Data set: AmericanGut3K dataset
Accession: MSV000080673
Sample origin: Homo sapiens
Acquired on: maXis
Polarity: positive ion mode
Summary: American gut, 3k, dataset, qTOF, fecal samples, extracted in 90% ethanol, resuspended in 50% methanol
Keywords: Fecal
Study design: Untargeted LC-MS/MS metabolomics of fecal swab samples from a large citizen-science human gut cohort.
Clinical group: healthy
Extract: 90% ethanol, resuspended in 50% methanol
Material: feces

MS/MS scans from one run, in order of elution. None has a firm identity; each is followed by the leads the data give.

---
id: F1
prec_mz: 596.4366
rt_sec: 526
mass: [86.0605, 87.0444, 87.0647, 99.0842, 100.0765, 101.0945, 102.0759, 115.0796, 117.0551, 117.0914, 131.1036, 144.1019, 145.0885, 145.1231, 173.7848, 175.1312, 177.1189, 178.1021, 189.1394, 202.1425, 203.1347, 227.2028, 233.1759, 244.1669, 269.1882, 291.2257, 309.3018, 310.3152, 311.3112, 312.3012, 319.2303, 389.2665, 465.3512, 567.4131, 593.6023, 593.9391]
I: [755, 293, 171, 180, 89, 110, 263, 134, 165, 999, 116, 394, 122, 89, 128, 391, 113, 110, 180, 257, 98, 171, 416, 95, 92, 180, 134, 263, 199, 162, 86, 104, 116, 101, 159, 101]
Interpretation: Best ion formula, uncertain: C30H62NO10+.

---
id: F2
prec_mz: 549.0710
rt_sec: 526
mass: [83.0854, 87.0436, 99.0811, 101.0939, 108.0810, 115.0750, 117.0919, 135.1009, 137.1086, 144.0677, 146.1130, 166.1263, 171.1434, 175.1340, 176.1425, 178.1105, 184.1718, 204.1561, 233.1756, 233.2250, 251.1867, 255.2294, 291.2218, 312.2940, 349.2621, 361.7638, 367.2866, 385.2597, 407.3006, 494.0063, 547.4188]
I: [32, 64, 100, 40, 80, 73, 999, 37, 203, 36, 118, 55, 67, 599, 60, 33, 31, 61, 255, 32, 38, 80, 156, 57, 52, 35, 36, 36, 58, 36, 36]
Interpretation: Fragments with one fitting formula: 137.1086 C8H13N2+, 117.0919 C6H13O2+, 108.0810 C7H10N+, 99.0811 C6H11O+, 87.0436 C4H7O2+.

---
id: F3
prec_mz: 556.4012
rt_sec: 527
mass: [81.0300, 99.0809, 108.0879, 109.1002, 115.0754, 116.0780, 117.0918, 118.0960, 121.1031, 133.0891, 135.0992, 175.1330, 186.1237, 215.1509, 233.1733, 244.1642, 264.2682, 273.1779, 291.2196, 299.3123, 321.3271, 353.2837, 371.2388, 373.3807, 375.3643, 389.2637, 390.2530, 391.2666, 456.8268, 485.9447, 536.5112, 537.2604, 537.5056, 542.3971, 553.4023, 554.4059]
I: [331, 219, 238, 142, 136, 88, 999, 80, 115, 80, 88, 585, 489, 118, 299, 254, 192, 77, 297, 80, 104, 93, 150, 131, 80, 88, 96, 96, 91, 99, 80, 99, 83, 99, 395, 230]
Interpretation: Best ion formula, uncertain: C34H54NO5+. This scan alone may not settle the call.

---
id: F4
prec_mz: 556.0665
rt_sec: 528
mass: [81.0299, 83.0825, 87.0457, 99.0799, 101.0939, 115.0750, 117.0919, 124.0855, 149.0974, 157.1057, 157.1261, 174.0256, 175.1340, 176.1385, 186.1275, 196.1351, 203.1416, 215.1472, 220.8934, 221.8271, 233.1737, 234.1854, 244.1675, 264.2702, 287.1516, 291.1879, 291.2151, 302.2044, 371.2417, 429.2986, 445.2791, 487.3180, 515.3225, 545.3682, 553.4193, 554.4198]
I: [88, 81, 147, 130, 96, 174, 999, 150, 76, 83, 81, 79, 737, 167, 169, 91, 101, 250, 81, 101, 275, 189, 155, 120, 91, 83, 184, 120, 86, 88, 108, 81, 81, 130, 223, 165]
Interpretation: Fragments with one fitting formula: 149.0974 C10H13O+, 117.0919 C6H13O2+.

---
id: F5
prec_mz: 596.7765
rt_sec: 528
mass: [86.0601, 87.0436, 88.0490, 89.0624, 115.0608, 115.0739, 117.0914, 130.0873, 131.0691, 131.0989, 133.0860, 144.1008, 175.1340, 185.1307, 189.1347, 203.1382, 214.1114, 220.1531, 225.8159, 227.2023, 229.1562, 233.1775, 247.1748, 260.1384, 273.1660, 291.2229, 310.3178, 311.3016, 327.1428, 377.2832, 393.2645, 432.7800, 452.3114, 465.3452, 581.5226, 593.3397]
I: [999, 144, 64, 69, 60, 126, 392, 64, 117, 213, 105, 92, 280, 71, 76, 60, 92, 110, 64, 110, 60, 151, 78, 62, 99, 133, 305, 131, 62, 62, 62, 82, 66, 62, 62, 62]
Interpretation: Fragments with one fitting formula: 130.0873 C6H12NO2+, 87.0436 C4H7O2+, 86.0601 C4H8NO+.

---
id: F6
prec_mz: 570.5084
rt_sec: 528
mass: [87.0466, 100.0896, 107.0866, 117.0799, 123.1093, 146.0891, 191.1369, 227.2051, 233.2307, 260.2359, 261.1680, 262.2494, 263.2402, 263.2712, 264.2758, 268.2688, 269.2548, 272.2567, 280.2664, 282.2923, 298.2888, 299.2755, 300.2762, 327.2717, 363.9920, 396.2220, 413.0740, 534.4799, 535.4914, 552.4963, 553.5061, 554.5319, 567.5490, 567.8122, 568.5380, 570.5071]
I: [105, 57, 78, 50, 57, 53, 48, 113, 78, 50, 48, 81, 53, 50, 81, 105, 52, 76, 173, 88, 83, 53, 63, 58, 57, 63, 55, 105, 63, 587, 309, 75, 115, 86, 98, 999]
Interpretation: Ion formula C34H68NO5+; adduct and structure open.

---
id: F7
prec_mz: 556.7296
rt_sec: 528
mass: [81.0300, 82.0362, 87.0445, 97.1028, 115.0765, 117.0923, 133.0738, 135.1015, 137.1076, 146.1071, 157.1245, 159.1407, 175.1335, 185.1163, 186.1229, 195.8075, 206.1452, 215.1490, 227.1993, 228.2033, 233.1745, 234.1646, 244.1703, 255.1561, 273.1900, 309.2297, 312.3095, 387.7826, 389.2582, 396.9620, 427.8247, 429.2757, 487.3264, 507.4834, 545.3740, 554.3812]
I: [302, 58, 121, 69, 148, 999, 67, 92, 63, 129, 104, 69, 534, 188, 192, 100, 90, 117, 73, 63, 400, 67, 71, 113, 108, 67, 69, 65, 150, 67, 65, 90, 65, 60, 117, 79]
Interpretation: Fragments with one fitting formula: 137.1076 C8H13N2+, 135.1015 C6H15O3+, 117.0923 C6H13O2+, 115.0765 C6H11O2+, 87.0445 C4H7O2+.

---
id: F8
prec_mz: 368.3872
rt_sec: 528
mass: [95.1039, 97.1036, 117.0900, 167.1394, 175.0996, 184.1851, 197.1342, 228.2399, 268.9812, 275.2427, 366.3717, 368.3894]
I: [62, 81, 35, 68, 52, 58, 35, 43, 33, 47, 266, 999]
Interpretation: Best ion formula, uncertain: C24H50NO+. This scan alone may not settle the call.

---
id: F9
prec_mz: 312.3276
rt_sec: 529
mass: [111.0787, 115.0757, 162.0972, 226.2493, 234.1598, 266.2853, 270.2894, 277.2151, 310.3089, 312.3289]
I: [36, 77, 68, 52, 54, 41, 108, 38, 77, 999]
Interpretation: Best ion formula, uncertain: C20H42NO+. This scan alone may not settle the call.

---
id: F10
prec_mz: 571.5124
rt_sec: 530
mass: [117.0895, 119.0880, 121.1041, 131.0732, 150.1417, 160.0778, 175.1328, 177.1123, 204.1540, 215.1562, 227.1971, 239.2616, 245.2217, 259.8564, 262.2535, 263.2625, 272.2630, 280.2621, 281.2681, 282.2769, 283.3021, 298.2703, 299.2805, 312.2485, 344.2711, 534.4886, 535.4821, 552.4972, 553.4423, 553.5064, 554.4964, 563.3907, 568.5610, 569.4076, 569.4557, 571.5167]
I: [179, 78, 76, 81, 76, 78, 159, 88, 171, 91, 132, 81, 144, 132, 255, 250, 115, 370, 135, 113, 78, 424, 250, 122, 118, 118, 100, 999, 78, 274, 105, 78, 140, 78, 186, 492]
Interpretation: Best ion formula, uncertain: C34H68NO5+. The selected precursor is its M+1 isotope peak.

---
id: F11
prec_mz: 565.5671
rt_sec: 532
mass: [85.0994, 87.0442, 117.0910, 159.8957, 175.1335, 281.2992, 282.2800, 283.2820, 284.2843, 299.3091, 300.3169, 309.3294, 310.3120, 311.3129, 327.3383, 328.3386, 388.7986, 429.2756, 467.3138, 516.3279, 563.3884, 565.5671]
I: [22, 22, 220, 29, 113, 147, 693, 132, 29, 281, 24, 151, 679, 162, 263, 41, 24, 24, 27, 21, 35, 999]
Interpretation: [M+H]+ of C36H72N2O2; probably N-[2-(hexadecanoylamino)ethyl]octadecanamide, CCCCCCCCCCCCCCCCCC(=O)NCCNC(=O)CCCCCCCCCCCCCCC or a near isomer. Likely class: Fatty Acyls. This scan alone may not settle the call. (p = 0.74).
Peak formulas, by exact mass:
117.0910 = C6H13O2+
282.2800 = C18H36NO+
310.3120 = C20H40NO+
327.3383 = C20H43N2O+
565.5671 = C36H73N2O2+ precursor
Candidates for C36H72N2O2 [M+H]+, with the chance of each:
74% N-[2-(hexadecanoylamino)ethyl]octadecanamide, CCCCCCCCCCCCCCCCCC(=O)NCCNC(=O)CCCCCCCCCCCCCCC
26% other

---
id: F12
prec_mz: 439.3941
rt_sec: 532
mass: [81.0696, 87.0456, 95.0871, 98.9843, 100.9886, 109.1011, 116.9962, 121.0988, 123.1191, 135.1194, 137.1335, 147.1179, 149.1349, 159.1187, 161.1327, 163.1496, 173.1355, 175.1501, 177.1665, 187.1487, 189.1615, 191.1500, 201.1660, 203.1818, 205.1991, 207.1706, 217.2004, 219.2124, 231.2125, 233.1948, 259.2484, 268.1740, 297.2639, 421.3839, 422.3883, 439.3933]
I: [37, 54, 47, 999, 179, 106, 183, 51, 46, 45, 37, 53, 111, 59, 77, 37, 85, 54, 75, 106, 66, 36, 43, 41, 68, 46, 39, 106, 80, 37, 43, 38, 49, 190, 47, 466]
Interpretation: Ion formula C31H51O+; adduct and structure open. This scan alone may not settle the call. Some main peaks are unassigned, so the spectrum may be mixed.

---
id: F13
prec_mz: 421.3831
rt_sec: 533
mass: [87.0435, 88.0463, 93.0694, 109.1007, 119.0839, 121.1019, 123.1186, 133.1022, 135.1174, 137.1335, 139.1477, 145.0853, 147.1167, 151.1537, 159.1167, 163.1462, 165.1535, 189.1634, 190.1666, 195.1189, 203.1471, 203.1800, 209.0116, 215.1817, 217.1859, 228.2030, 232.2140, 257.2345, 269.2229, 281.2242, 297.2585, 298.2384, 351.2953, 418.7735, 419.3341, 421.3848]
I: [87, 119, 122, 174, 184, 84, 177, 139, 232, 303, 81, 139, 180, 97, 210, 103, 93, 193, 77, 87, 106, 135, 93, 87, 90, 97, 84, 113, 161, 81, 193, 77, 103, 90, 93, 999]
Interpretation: Best ion formula, uncertain: C31H49+.

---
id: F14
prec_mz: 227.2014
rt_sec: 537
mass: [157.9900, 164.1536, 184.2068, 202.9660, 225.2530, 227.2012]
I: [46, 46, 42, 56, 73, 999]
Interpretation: Best ion formula, uncertain: C14H27O2+.

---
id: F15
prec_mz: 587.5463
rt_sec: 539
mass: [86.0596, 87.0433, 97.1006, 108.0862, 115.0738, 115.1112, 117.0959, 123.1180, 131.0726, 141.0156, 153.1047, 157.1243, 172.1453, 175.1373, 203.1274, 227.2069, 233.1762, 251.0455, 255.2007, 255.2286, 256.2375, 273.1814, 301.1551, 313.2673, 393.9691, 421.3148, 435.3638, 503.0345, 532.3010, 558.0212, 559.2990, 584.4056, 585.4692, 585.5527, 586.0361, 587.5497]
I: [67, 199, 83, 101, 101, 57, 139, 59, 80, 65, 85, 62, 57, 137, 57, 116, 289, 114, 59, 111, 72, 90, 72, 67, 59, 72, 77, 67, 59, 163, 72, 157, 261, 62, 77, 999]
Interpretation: Ion formula C36H72N2NaO2+; adduct and structure open. This ion alone may not settle the call.

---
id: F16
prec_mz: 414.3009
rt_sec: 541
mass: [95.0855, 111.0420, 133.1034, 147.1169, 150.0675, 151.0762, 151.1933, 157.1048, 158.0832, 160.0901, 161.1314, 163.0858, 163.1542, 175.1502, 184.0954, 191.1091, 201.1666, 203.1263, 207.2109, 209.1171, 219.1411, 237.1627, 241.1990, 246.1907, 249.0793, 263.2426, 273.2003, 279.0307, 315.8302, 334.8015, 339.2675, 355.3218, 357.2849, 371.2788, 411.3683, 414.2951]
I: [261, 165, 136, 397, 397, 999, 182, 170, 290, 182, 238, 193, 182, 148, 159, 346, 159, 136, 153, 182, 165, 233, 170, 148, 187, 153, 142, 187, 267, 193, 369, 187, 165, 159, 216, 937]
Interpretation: Best ion formula, uncertain: C26H40NO3+.
